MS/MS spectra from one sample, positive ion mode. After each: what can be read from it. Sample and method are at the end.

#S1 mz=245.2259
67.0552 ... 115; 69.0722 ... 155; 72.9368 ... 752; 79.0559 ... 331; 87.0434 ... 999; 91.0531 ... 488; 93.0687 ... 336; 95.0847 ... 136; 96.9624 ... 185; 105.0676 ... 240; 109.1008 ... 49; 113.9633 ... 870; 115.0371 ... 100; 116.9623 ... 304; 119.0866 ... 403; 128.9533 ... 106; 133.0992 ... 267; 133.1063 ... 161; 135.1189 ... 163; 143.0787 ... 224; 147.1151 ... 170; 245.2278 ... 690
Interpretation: Ion formula probably C18H29+. Another ion of the same compound would help confirm this. Much of the strong signal is not assigned to this ion. Observed at 408 s.

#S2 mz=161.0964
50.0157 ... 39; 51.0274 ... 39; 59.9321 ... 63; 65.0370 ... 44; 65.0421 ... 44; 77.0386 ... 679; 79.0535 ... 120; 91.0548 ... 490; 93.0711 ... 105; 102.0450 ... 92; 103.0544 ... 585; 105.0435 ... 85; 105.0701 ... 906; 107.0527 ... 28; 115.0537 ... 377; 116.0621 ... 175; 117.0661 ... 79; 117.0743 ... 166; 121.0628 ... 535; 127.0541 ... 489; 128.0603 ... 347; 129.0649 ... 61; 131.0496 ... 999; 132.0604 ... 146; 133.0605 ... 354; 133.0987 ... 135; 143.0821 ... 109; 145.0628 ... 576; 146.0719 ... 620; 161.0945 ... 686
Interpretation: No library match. Candidate ion formulas, none certain: C11H13O+ 0.93. Under C11H13O+: peaks explained: 131.0496 C9H7O+, 127.0541 C10H7+, 115.0537 C9H7+, 105.0701 C8H9+, 103.0544 C8H7+, 93.0711 C7H9+, 91.0548 C7H7+, 79.0535 C6H7+, 77.0386 C6H5+. Neutral losses: C2H6O to 115.0537. Observed at 407 s.

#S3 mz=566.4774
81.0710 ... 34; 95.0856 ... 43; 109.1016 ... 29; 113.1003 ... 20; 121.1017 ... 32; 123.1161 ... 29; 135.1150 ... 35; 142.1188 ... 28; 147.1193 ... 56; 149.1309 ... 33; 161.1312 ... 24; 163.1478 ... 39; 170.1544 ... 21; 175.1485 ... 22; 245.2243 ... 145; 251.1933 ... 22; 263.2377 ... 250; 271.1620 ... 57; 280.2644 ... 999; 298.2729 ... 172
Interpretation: Ion formula probably C34H64NO5+. Confidence 0.86. Observed at 403 s.
Annotated peaks: 95.0856: C7H11+; 263.2377: C18H31O+; 280.2644: C18H34NO+; 298.2729: C18H36NO2+

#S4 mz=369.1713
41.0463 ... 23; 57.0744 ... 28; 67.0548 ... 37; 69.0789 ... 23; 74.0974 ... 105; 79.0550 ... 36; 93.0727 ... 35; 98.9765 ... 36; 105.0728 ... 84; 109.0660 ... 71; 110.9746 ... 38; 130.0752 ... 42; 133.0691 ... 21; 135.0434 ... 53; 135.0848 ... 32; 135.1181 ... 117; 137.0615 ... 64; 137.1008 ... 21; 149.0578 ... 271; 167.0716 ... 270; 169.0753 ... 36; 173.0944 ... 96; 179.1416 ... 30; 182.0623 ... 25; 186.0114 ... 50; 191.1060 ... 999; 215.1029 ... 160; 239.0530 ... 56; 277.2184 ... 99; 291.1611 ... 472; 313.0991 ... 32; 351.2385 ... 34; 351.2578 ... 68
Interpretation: Ion formula probably C22H25O5+. May be an in-source fragment. Confidence 0.51. Observed at 405 s.
Annotated peaks: 109.0660: C7H9O+; 135.0434: C8H7O2+; 135.1181: C10H15+; 137.0615: C8H9O2+; 167.0716: C9H11O3+; 191.1060: C12H15O2+ loss of C10H10O3

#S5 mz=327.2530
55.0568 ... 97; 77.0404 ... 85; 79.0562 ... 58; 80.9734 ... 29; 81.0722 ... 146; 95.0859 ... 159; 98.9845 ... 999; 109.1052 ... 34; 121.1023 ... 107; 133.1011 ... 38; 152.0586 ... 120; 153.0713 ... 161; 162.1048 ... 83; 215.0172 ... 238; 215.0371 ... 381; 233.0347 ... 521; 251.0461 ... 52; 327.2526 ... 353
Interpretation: Ion formula probably C19H35O4+. This scan alone may not settle the call. Much of the strong signal is not assigned to this ion. Observed at 402 s.

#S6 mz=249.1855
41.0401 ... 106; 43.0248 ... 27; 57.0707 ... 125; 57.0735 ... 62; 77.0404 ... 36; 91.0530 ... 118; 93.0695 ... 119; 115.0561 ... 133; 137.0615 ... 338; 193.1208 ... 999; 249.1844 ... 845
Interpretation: The ion is C16H25O2+. Observed at 402 s.

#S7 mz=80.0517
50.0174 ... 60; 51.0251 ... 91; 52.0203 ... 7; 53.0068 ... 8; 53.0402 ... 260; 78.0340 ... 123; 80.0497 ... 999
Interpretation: The ion is C5H6N+. Observed at 402 s.

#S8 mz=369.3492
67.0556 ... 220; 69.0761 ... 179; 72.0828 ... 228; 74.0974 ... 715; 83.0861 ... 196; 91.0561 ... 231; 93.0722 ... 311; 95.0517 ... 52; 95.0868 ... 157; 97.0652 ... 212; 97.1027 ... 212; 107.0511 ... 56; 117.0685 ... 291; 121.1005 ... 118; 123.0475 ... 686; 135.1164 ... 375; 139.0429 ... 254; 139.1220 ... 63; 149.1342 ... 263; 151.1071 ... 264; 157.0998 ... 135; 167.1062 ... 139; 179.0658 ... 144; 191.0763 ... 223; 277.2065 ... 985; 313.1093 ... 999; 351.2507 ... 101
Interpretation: Ion formula probably C22H45N2O2+. This scan alone may not settle the call. Observed at 410 s.

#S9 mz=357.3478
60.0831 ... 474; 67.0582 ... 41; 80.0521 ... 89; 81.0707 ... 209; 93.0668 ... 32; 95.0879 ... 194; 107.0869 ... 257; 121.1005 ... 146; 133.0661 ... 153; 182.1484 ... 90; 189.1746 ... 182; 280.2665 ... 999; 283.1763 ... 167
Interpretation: Ion formula probably C21H45N2O2+. This scan alone may not settle the call. Confidence 0.80. Observed at 409 s.
Annotated peaks: 81.0707: C6H9+; 107.0869: C8H11+; 121.1005: C9H13+; 280.2665: C18H34NO+ loss of C3H11NO

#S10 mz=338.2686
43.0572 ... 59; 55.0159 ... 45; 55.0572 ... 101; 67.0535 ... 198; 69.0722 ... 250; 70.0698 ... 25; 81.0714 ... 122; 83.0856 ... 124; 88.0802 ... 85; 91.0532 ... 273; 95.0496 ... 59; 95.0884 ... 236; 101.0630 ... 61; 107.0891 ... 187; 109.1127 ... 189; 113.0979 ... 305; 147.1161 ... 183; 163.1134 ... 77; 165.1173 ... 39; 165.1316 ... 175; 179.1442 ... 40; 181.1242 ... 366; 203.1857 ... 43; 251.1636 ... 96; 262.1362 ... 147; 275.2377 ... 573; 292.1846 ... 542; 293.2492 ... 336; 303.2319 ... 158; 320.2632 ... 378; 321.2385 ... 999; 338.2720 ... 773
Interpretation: Ion formula probably C20H36NO3+. Observed at 403 s.

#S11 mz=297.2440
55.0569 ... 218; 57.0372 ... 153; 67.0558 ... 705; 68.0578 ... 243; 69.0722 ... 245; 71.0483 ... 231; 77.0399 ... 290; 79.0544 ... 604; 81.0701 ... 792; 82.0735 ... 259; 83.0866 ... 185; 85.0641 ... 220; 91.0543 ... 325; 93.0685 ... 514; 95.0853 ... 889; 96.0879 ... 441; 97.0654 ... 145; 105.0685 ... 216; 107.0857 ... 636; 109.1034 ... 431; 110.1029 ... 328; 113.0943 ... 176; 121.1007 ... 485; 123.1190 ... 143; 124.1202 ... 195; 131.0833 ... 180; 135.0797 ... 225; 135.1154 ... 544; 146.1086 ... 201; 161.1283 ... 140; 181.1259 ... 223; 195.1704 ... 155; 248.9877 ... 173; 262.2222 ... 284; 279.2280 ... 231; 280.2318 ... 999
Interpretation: The ion is C18H33O3+. This scan alone may not settle the call. Observed at 404 s.

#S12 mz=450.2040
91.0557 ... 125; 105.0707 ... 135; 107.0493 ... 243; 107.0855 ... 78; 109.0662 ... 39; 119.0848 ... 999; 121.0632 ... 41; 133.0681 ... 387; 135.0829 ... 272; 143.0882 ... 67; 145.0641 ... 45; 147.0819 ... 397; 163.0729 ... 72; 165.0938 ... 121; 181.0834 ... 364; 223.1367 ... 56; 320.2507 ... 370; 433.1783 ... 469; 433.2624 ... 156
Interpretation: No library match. Candidate ion formulas, none certain: C22H32N3O5S+ 0.22. Neutral losses: NH3 to 433.1783. Low-mass fragments fit 105.0707 C8H9+. Observed at 410 s.

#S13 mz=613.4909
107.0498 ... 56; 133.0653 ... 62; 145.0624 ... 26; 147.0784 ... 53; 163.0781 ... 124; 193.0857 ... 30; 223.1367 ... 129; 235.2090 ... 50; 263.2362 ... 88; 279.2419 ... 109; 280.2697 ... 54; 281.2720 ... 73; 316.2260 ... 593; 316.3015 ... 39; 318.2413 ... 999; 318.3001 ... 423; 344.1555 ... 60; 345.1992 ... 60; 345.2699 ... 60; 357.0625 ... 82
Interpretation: Ion formula probably C36H66N2NaO4+. Confidence 0.85. Observed at 403 s.
Annotated peaks: 107.0498: C7H7O+; 133.0653: C9H9O+; 318.3001: C18H40NO3+

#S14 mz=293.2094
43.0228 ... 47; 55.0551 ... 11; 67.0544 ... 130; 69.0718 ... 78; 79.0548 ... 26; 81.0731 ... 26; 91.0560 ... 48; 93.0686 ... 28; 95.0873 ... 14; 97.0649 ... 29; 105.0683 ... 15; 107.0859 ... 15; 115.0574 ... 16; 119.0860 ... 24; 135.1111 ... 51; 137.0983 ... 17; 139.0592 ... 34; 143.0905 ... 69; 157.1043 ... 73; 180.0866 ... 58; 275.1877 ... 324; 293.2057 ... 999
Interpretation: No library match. Formula: undetermined. Low-mass fragments fit 119.0860 C9H11+, 79.0548 C6H7+. Observed at 406 s.

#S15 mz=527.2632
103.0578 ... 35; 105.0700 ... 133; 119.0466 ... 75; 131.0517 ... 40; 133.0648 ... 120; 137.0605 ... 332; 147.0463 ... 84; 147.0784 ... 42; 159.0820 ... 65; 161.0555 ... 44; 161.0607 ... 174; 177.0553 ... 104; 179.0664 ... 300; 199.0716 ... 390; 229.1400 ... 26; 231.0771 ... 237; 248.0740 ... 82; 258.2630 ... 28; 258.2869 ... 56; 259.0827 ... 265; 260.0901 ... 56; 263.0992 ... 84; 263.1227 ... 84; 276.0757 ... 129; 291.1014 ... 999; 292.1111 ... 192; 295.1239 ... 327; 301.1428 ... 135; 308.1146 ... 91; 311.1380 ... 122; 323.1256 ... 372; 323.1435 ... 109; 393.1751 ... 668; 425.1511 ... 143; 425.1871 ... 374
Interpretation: The ion is C30H39O8+. This scan alone may not settle the call. Observed at 402 s.

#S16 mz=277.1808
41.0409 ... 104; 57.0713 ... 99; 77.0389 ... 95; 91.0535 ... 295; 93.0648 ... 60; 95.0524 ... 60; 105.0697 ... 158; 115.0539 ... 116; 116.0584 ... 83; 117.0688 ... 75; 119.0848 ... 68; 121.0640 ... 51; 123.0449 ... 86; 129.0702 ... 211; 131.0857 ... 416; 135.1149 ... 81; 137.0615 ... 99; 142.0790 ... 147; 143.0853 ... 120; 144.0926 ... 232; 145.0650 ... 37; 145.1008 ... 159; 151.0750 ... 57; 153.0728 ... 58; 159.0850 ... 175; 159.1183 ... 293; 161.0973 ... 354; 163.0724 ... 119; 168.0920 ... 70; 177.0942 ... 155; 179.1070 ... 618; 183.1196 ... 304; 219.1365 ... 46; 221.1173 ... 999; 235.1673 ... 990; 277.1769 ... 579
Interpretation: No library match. Formula: undetermined. Neutral losses: C4H8 to 221.1173. Low-mass fragments fit 159.1183 C12H15+, 77.0389 C6H5+, 57.0713 C4H9+. Observed at 407 s.

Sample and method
Source given for the study: unidentified soil organisms
Acquired on: TripleTOF 5600
Study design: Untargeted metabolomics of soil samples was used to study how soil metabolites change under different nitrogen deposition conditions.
Material: soil
Method: positive mode, TripleTOF 5600
Dataset: Nitrogen deposition soil samples
